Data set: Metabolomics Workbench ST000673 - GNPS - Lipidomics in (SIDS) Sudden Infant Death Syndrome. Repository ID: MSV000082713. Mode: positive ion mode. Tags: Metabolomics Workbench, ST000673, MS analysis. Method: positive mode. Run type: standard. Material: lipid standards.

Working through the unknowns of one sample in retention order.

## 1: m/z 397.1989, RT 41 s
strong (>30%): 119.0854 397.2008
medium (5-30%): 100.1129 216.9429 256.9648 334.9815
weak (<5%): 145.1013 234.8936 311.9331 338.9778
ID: The ion is C24H29O5+. This scan alone may not settle the call.

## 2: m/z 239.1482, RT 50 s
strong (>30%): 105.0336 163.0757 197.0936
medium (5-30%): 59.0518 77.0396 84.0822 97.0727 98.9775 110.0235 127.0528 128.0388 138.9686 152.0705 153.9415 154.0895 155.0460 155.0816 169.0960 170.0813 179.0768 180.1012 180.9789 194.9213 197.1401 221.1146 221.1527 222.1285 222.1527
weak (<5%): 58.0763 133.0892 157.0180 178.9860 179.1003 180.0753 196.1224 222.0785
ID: Small ions: 110.0235 C5H4NO2+, 77.0396 C6H5+. No confident formula. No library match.

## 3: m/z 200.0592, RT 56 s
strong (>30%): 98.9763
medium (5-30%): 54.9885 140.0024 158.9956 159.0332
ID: Likely calcium adduct ion: CaC7H14NO3+. (p = 0.58)

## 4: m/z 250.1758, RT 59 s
strong (>30%): 208.1789 250.1778 [C13H25NNaO2+ precursor]
medium (5-30%): 124.0888 166.1318
weak (<5%): 87.0443 95.0852 [C7H11+ (C6H14NNaO2 lost)] 99.0411 [C3H8NaO2+ (C10H17N lost)] 123.0814 [C8H11O+ (C5H14NNaO lost)] 125.1074 164.9246 167.1529 208.1028 215.1324 232.0835 233.0629 233.1415 233.2092
ID: Tentatively 13-aminotridec-8-enoic acid, NCCCCC=CCCCCCCC(=O)O or a related isomer (C13H25NO2, [M+Na]+). Another ion of the same compound would help confirm this. (p = 0.58)

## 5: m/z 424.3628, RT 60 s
strong (>30%): 239.1478 [C10H23O6+ (C12H27N lost)] 407.3375 [C22H47O6+ (NH3 lost)] 424.3622 [C22H50NO6+ precursor]
medium (5-30%): 89.0607 133.0844 407.2672
weak (<5%): 177.1142 195.1202 208.1668 221.1463 325.2870 389.2707
ID: Tentatively Laureth-5, CCCCCCCCCCCCOCCOCCOCCOCCOCCO or a related isomer (C22H46O6, [M+NH4]+). Likely class: Organooxygen compounds. This scan alone may not settle the call. (p = 0.62).
Structure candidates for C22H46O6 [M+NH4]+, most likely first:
  Laureth-5, CCCCCCCCCCCCOCCOCCOCCOCCOCCO (62%)
  CCCCCCCCCCC(C)OCCOCCOCCOCCOCCO (11%)
  other (27%)

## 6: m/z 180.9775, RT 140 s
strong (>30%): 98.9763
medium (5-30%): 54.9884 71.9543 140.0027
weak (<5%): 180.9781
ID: Likely inorganic or metal-containing ion. (p = 0.80)

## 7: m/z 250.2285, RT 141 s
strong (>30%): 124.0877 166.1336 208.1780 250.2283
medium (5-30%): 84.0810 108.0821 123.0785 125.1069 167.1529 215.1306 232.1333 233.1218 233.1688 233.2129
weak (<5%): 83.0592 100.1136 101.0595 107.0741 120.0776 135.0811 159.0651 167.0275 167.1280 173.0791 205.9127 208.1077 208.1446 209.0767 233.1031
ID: Small ions: 125.1069 C7H13N2+, 84.0810 C5H10N+. No confident formula. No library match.

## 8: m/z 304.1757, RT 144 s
strong (>30%): 113.0601 [C6H9O2+ (C8H17NO4 lost)] 304.1745 [C14H26NO6+ precursor]
medium (5-30%): 69.0355 111.1167 [C8H15+ (C6H11NO6 lost)] 262.9810 287.1487 [C14H23O6+ (NH3 lost)]
weak (<5%): 88.1132 98.9771 104.9926 175.0143 199.1704 269.1619 287.1071 287.2186
ID: Tentative composition C14H26NO6+. This spectrum alone may not be enough to confirm it. (p = 0.80).
Structure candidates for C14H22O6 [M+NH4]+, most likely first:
  C=C(C)C(=O)OCCOCCOCCOC(=O)C(=C)C (19%)
  other (81%)

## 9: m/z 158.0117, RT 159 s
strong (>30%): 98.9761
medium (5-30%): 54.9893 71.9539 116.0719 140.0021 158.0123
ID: Likely inorganic or metal-containing ion. (p = 0.80)

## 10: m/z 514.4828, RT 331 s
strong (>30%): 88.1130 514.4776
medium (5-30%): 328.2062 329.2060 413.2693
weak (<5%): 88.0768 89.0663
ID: Small ions: 88.1130 C5H14N+, 88.0768 C4H10NO+. Tentative formulas, best first: C31H64NO4+ (score 0.40, explains 34%). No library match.

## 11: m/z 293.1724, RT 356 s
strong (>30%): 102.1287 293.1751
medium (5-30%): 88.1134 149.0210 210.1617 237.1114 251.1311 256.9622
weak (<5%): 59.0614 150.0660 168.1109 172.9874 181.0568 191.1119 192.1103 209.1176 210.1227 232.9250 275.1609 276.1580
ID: Neutral losses: C4H8 to 237.1114. Small ions: 102.1287 C6H16N+. No confident formula. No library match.

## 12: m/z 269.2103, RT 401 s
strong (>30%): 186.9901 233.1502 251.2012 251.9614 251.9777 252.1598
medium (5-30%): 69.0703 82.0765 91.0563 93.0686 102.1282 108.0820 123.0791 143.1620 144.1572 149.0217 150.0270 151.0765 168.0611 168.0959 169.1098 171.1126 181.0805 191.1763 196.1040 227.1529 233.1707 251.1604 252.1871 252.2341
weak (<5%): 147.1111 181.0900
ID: Neutral losses: H2O to 251.2012. Small ions: 102.1282 C6H16N+, 69.0703 C5H9+. No confident formula. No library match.

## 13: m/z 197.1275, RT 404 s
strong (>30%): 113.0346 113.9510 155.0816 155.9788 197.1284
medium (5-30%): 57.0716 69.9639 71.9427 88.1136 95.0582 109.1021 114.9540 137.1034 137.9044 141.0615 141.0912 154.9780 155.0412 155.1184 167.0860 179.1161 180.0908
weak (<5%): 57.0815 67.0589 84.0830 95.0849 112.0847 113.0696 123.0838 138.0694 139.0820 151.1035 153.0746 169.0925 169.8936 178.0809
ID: C10H17N2O2+; most likely C10H16N2O2 as [M+H]+. No structure assigned.

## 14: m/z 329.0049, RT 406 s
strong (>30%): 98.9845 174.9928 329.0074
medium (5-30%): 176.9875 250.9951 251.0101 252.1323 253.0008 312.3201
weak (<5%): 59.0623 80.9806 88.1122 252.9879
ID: Small ions: 88.1122 C5H14N+. No confident formula. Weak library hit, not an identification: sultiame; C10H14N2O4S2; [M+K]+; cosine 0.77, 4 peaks.

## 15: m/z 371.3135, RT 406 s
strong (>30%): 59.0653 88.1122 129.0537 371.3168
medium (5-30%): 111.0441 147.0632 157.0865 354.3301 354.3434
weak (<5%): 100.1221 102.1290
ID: Small ions: 157.0865 C8H13O3+, 88.1122 C5H14N+. No confident formula. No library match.

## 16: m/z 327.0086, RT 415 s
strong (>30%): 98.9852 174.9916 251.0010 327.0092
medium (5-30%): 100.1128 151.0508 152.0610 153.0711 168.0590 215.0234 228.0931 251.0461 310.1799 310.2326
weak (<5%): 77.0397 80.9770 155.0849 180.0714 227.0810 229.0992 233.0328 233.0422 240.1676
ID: C9H19Cl3O4P+; most likely C9H18Cl3O4P as [M+H]+. No structure assigned.
